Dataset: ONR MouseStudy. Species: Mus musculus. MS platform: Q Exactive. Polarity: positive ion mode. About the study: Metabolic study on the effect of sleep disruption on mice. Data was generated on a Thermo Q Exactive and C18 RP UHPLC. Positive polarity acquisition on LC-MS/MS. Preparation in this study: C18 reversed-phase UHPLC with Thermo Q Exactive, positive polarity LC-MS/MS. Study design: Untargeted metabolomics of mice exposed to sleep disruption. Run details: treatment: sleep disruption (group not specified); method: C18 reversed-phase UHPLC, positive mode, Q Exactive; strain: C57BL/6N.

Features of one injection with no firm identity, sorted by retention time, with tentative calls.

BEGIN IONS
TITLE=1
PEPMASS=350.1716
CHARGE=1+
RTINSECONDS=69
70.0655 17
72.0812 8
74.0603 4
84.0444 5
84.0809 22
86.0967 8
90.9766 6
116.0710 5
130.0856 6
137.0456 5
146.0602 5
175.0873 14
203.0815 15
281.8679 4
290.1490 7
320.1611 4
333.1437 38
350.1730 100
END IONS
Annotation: Likely formula C17H23N3O5 ([M+H]+, ion C17H24N3O5+). Confidence 0.87.
Peak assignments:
70.0655 = C4H8N+
72.0812 = C4H10N+
74.0603 = C3H8NO+
84.0444 = C4H6NO+
84.0809 = C5H10N+
86.0967 = C5H12N+
116.0710 = C5H10NO2+
130.0856 = C6H12NO2+
146.0602 = C9H8NO+
175.0873 = C10H11N2O+
203.0815 = C11H11N2O2+
290.1490 = C15H20N3O3+ (loss of C2H4O2)
320.1611 = C16H22N3O4+ (loss of CH2O)
333.1437 = C17H21N2O5+ (loss of NH3)
350.1730 = C17H24N3O5+ precursor

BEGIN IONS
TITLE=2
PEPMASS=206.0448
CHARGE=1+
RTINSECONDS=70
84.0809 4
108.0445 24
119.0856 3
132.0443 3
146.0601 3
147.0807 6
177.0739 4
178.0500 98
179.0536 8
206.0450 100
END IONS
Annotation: [M+H]+ of C10H7NO4, probably xanthurenic acid, O=C(O)c1cc(O)c2cccc(O)c2n1. Confidence 0.86.
Structure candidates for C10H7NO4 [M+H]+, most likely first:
0.86 xanthurenic acid, O=C(O)c1cc(O)c2cccc(O)c2n1
0.14 none of these
Peak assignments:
108.0445 = C6H6NO+ (loss of C4H2O3)
178.0500 = C9H8NO3+ (loss of CO)
206.0450 = C10H8NO4+ precursor

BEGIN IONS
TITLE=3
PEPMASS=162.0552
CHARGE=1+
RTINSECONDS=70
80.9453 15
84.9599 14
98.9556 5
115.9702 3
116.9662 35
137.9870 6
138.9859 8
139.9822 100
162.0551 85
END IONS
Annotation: Reads as magnesium adduct ion (MgC3H12N3OS+). Confidence 0.56.

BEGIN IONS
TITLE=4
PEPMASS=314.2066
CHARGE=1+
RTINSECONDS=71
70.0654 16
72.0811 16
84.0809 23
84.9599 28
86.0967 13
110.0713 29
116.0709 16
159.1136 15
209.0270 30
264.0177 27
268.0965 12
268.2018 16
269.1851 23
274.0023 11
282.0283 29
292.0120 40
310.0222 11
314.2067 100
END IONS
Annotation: The ion is C15H28N3O4+. This scan alone may not settle the call.

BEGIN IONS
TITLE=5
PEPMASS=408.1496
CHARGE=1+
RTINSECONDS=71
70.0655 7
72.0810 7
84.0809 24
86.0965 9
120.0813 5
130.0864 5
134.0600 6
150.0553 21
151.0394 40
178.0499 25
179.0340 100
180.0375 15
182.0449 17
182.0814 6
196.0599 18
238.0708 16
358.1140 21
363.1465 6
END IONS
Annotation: Likely formula C16H25NO11 ([M+H]+, ion C16H26NO11+). Class: Organooxygen compounds. Confidence 0.89.
Structure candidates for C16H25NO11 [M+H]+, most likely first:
0.08 COC1(C(=O)O)CC(O)C(NC(C)=O)C(C(OC(C)=O)C(O)COC(C)=O)O1 (in silico)
0.04 COC1(C(=O)O)CC(OC(C)=O)C(NC(C)=O)C(C(O)C(O)COC(C)=O)O1
0.88 none of these
Peak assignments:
70.0655 = C4H8N+
72.0810 = C4H10N+
84.0809 = C5H10N+
86.0965 = C5H12N+
120.0813 = C8H10N+
130.0864 = C6H12NO2+
134.0600 = C8H8NO+
150.0553 = C8H8NO2+
151.0394 = C8H7O3+
178.0499 = C9H8NO3+
179.0340 = C9H7O4+
182.0449 = C8H8NO4+
182.0814 = C9H12NO3+
196.0599 = C9H10NO4+
358.1140 = C15H20NO9+ (loss of CH6O2)

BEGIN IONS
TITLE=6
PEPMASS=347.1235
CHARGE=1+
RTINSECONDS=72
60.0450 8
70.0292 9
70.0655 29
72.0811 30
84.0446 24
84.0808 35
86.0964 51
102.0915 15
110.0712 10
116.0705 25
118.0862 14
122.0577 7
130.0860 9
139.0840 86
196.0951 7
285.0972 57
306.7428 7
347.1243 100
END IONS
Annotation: Ion formula probably C17H19N2O6+. The call may need more than this one scan. Confidence 0.55.
Structure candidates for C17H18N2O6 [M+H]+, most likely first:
0.10 O=C(O)c1cc2c([nH]c3ccccc32)c(C(O)CC(O)C(O)CO)n1 (in silico)
0.90 none of these
Peak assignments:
60.0450 = C2H6NO+
70.0292 = C3H4NO+
70.0655 = C4H8N+
72.0811 = C4H10N+
84.0446 = C4H6NO+
84.0808 = C5H10N+
86.0964 = C5H12N+
102.0915 = C5H12NO+
116.0705 = C5H10NO2+
118.0862 = C5H12NO2+
130.0860 = C6H12NO2+
347.1243 = C17H19N2O6+ precursor

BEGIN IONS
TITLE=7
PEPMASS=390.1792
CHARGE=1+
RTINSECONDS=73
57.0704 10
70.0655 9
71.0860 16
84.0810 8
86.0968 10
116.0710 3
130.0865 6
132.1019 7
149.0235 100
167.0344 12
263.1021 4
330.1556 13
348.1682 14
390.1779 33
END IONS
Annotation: Neutral losses: C2H2O to 348.1682. Fragments with one fitting formula: 130.0865 C6H12NO2+, 86.0968 C5H12N+, 84.0810 C5H10N+, 71.0860 C5H11+, 70.0655 C4H8N+, 57.0704 C4H9+.

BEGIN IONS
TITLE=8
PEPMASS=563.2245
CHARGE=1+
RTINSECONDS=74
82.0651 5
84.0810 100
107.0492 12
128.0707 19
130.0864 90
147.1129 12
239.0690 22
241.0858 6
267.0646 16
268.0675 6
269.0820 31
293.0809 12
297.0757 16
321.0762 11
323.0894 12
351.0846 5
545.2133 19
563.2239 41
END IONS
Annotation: Likely formula C27H34N2O11 ([M+H]+, ion C27H35N2O11+). Confidence 0.71.
Peak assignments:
82.0651 = C5H8N+
84.0810 = C5H10N+
107.0492 = C7H7O+
128.0707 = C6H10NO2+
130.0864 = C6H12NO2+
147.1129 = C6H15N2O2+
239.0690 = C15H11O3+
241.0858 = C15H13O3+
267.0646 = C16H11O4+
269.0820 = C16H13O4+
297.0757 = C17H13O5+
351.0846 = C15H15N2O8+
545.2133 = C27H33N2O10+ (loss of H2O)
563.2239 = C27H35N2O11+ precursor

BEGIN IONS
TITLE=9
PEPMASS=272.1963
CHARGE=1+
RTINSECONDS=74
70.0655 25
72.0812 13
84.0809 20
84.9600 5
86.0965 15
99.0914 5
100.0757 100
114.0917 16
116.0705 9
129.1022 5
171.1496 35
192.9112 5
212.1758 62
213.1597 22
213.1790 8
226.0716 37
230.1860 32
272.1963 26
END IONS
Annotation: [M+H]+ of C13H25N3O3; best candidate, uncertain: N-[4-[3-acetamidopropyl(acetyl)amino]butyl]acetamide, CC(=O)NCCCCN(CCCNC(C)=O)C(C)=O. Class: Carboxylic acids and derivatives. Confidence 0.55.
Structure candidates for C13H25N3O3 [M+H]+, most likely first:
0.55 N-[4-[3-acetamidopropyl(acetyl)amino]butyl]acetamide, CC(=O)NCCCCN(CCCNC(C)=O)C(C)=O
0.45 none of these
Peak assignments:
70.0655 = C4H8N+
72.0812 = C4H10N+
84.0809 = C5H10N+
86.0965 = C5H12N+
99.0914 = C5H11N2+
100.0757 = C5H10NO+
114.0917 = C6H12NO+
116.0705 = C5H10NO2+
129.1022 = C6H13N2O+
171.1496 = C9H19N2O+
212.1758 = C11H22N3O+ (loss of C2H4O2)
213.1597 = C11H21N2O2+ (loss of C2H5NO)
230.1860 = C11H24N3O2+ (loss of C2H2O)
272.1963 = C13H26N3O3+ precursor

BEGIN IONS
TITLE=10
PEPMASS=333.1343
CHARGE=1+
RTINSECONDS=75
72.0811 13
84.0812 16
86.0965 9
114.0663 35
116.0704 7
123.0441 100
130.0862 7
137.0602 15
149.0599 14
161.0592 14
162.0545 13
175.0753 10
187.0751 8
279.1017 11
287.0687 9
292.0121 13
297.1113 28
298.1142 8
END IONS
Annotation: Neutral losses: 3 H2O to 279.1017. Fragments with one fitting formula: 116.0704 C5H10NO2+, 86.0965 C5H12N+, 84.0812 C5H10N+, 72.0811 C4H10N+. Ranked ion formulas (unconfirmed): C19H17N4O2+ 0.25.

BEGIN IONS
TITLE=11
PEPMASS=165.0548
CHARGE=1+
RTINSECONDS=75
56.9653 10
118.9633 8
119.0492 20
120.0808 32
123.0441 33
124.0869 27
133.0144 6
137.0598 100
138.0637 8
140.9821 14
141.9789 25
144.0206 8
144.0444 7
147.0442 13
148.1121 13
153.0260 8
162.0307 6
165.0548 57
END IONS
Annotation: Neutral losses: H2O to 147.0442, CO to 137.0598, C2H2O to 123.0441, CH2O2 to 119.0492.

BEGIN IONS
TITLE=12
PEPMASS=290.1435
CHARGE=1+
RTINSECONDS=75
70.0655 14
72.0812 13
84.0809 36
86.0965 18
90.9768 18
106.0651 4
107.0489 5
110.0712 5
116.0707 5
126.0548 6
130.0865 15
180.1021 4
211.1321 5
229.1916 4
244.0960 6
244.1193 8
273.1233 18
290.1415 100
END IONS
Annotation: Fragments with one fitting formula: 116.0707 C5H10NO2+, 106.0651 C7H8N+, 86.0965 C5H12N+, 84.0809 C5H10N+, 72.0812 C4H10N+, 70.0655 C4H8N+.

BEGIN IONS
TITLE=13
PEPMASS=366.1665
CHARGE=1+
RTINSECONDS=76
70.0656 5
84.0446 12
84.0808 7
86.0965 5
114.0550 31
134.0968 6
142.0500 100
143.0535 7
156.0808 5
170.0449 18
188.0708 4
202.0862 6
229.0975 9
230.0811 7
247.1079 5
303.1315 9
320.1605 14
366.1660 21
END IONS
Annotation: Likely formula C17H23N3O6 ([M+H]+, ion C17H24N3O6+). This scan alone may not settle the call. Confidence 0.75.
Peak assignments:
70.0656 = C4H8N+
84.0446 = C4H6NO+
84.0808 = C5H10N+
86.0965 = C5H12N+
114.0550 = C5H8NO2+
134.0968 = C9H12N+
142.0500 = C6H8NO3+
156.0808 = C11H10N+
170.0449 = C7H8NO4+
188.0708 = C11H10NO2+
202.0862 = C12H12NO2+
229.0975 = C13H13N2O2+
230.0811 = C13H12NO3+
247.1079 = C13H15N2O3+
320.1605 = C16H22N3O4+ (loss of CH2O2)
366.1660 = C17H24N3O6+ precursor

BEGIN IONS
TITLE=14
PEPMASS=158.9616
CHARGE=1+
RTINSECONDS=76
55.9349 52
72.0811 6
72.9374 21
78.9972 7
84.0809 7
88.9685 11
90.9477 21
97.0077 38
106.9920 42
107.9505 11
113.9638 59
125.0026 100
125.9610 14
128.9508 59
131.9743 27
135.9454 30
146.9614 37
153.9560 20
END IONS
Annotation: Likely inorganic or metal-containing ion. Confidence 0.80.

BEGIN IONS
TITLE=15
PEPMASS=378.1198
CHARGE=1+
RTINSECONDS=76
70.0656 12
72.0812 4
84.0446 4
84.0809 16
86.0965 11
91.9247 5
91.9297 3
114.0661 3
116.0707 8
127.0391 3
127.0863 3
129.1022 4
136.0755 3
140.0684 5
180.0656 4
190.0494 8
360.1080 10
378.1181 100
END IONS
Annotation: Neutral losses: H2O to 360.1080. Fragments with one fitting formula: 116.0707 C5H10NO2+, 86.0965 C5H12N+, 84.0809 C5H10N+, 84.0446 C4H6NO+, 72.0812 C4H10N+, 70.0656 C4H8N+.

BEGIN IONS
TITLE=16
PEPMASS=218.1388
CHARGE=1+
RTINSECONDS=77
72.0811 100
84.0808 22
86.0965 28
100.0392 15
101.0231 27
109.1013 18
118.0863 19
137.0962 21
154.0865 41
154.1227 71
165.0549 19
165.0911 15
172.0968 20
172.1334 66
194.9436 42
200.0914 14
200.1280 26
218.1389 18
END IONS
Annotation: The ion is C10H20NO4+. Class: Carboxylic acids and derivatives. This scan alone may not settle the call. Confidence 0.98.
Peak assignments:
72.0811 = C4H10N+
84.0808 = C5H10N+
86.0965 = C5H12N+
100.0392 = C4H6NO2+
101.0231 = C4H5O3+
109.1013 = C8H13+
118.0863 = C5H12NO2+
137.0962 = C9H13O+ (loss of CH7NO3)
154.0865 = C8H12NO2+ (loss of C2H8O2)
154.1227 = C9H16NO+ (loss of CH2O2 + H2O)
165.0911 = C10H13O2+ (loss of 2 H2O + NH3)
172.0968 = C8H14NO3+ (loss of C2H6O)
172.1334 = C9H18NO2+ (loss of CH2O2)
200.1280 = C10H18NO3+ (loss of H2O)
218.1389 = C10H20NO4+ precursor

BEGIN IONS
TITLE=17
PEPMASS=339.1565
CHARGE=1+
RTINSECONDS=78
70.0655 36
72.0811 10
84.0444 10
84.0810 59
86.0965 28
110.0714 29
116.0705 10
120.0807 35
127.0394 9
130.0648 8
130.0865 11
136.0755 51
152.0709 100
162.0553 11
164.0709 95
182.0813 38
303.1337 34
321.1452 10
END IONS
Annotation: Ion formula probably C16H23N2O6+. Confidence 0.63.
Peak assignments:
70.0655 = C4H8N+
72.0811 = C4H10N+
84.0444 = C4H6NO+
84.0810 = C5H10N+
86.0965 = C5H12N+
116.0705 = C5H10NO2+
120.0807 = C8H10N+
127.0394 = C6H7O3+
130.0648 = C9H8N+
130.0865 = C6H12NO2+
136.0755 = C8H10NO+
152.0709 = C8H10NO2+
162.0553 = C9H8NO2+
164.0709 = C9H10NO2+
182.0813 = C9H12NO3+
303.1337 = C16H19N2O4+ (loss of 2 H2O)
321.1452 = C16H21N2O5+ (loss of H2O)

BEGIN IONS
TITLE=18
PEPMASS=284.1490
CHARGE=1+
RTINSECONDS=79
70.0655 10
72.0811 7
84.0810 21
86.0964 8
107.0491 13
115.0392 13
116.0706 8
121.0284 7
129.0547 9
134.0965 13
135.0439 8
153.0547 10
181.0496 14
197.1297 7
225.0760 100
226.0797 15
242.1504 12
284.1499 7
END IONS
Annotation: Likely formula C14H22NO5 ([M]+, ion C14H22NO5+). This scan alone may not settle the call. Confidence 0.89.
Structure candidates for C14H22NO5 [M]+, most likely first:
0.17 COc1cc(C(=O)OCC[N+](C)(C)C)cc(OC)c1O (in silico)
0.83 none of these
Peak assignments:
70.0655 = C4H8N+
72.0811 = C4H10N+
84.0810 = C5H10N+
86.0964 = C5H12N+
107.0491 = C7H7O+
115.0392 = C5H7O3+
116.0706 = C5H10NO2+
121.0284 = C7H5O2+
129.0547 = C6H9O3+
134.0965 = C9H12N+
135.0439 = C8H7O2+
153.0547 = C8H9O3+
181.0496 = C9H9O4+
225.0760 = C11H13O5+ (loss of C3H9N)
284.1499 = C14H22NO5+ precursor

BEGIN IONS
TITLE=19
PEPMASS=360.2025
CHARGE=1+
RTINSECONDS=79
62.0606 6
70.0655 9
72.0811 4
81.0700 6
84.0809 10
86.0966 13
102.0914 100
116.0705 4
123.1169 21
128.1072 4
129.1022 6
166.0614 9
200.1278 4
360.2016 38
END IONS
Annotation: Likely formula C17H29NO7 ([M+H]+, ion C17H30NO7+). Confidence 0.88.
Structure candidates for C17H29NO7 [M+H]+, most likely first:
0.13 CC1(C)CC(OC(=O)CC(CC(=O)O)C(=O)O)CC(C)(C)N1CCO (in silico)
0.87 none of these
Peak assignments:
62.0606 = C2H8NO+
70.0655 = C4H8N+
81.0700 = C6H9+
84.0809 = C5H10N+
86.0966 = C5H12N+
102.0914 = C5H12NO+
123.1169 = C9H15+
200.1278 = C10H18NO3+
360.2016 = C17H30NO7+ precursor

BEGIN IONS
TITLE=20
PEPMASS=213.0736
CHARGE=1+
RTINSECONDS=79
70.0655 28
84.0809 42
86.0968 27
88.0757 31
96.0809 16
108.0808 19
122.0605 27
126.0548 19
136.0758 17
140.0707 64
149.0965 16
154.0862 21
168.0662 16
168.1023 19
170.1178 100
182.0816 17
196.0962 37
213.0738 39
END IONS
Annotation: Fragments with one fitting formula: 168.0662 C8H10NO3+, 122.0605 C7H8NO+, 108.0808 C7H10N+, 70.0655 C4H8N+.

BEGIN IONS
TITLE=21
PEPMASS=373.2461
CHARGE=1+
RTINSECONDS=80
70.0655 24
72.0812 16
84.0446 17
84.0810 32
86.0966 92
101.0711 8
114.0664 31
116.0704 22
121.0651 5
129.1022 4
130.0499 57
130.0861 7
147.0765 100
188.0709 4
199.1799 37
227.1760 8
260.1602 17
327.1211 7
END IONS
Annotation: Tentatively Ile-Ile-Gln, CCC(C)C(N)C(=O)NC(C(=O)NC(CCC(N)=O)C(=O)O)C(C)CC or a related isomer (C17H32N4O5, [M+H]+). Class: Polypeptides. Confidence 0.52.
Structure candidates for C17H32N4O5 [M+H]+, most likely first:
0.12 Leu-Leu-Gln, CC(C)CC(N)C(=O)NC(CC(C)C)C(=O)NC(CCC(N)=O)C(=O)O
0.09 Ile-Ile-Gln, CCC(C)C(N)C(=O)NC(C(=O)NC(CCC(N)=O)C(=O)O)C(C)CC
0.08 Leu-Ile-Gln, CCC(C)C(NC(=O)C(N)CC(C)C)C(=O)NC(CCC(N)=O)C(=O)O
0.07 Ile-Leu-Gln, CCC(C)C(N)C(=O)NC(CC(C)C)C(=O)NC(CCC(N)=O)C(=O)O
0.64 none of these
Peak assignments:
70.0655 = C4H8N+
72.0812 = C4H10N+
84.0446 = C4H6NO+
84.0810 = C5H10N+
86.0966 = C5H12N+
101.0711 = C4H9N2O+
114.0664 = C4H8N3O+
116.0704 = C5H10NO2+
121.0651 = C8H9O+
129.1022 = C6H13N2O+
130.0499 = C5H8NO3+
130.0861 = C6H12NO2+
147.0765 = C5H11N2O3+
188.0709 = C11H10NO2+
199.1799 = C11H23N2O+
227.1760 = C12H23N2O2+
260.1602 = C11H22N3O4+

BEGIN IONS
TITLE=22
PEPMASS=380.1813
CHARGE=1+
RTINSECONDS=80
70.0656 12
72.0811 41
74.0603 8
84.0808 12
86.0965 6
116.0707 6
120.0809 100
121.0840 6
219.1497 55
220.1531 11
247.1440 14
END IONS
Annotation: Tentatively Val-Phe-Asp, CC(C)C(N)C(=O)NC(Cc1ccccc1)C(=O)NC(CC(=O)O)C(=O)O or a related isomer (C18H25N3O6, [M+H]+). Class: Polypeptides. Confidence 0.62.
Structure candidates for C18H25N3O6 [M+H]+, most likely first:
0.62 Val-Phe-Asp, CC(C)C(N)C(=O)NC(Cc1ccccc1)C(=O)NC(CC(=O)O)C(=O)O
0.38 none of these
Peak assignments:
70.0656 = C4H8N+
72.0811 = C4H10N+
74.0603 = C3H8NO+
84.0808 = C5H10N+
86.0965 = C5H12N+
116.0707 = C5H10NO2+
120.0809 = C8H10N+
219.1497 = C13H19N2O+
247.1440 = C14H19N2O2+

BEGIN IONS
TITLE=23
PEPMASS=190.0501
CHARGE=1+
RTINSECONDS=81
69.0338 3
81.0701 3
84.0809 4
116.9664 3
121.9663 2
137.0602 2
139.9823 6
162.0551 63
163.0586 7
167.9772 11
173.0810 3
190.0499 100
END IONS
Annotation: [M+H]+ of C10H7NO3; best candidate, uncertain: Kynurenic acid, O=C(O)c1cc(=O)c2ccccc2[nH]1. Class: Quinolines and derivatives. Confidence 0.60.
Structure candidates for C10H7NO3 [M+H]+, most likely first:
0.60 Kynurenic acid, O=C(O)c1cc(=O)c2ccccc2[nH]1
0.40 none of these
Peak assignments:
69.0338 = C4H5O+
162.0551 = C9H8NO2+ (loss of CO)
190.0499 = C10H8NO3+ precursor

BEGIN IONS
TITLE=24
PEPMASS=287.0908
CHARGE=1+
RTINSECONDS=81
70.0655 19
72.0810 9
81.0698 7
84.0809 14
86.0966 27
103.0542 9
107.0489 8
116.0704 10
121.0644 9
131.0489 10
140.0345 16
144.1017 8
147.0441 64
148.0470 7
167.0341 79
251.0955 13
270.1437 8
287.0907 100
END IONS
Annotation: Fragments with one fitting formula: 140.0345 C6H6NO3+, 116.0704 C5H10NO2+, 103.0542 C8H7+, 86.0966 C5H12N+, 84.0809 C5H10N+, 81.0698 C6H9+, 72.0810 C4H10N+, 70.0655 C4H8N+.

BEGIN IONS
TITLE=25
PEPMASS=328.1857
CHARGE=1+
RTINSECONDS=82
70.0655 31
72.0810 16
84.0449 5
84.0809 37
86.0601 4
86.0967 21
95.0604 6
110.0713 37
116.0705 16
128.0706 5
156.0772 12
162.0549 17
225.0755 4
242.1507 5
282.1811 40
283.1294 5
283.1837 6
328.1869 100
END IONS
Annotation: Likely formula C15H25N3O5 ([M+H]+, ion C15H26N3O5+). Class: Carboxylic acids and derivatives. Confidence 0.85.
Structure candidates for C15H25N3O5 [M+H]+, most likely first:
0.11 O=C(CCCCCCC(O)CO)NC(Cc1cnc[nH]1)C(=O)O (in silico)
0.89 none of these
Peak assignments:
70.0655 = C4H8N+
72.0810 = C4H10N+
84.0449 = C4H6NO+
84.0809 = C5H10N+
86.0601 = C4H8NO+
86.0967 = C5H12N+
95.0604 = C5H7N2+
110.0713 = C5H8N3+
116.0705 = C5H10NO2+
128.0706 = C6H10NO2+
156.0772 = C6H10N3O2+
162.0549 = C9H8NO2+
225.0755 = C11H13O5+
242.1507 = C11H20N3O3+ (loss of C4H6O2)
282.1811 = C14H24N3O3+ (loss of CH2O2)
283.1294 = C13H19N2O5+ (loss of C2H7N)
328.1869 = C15H26N3O5+ precursor
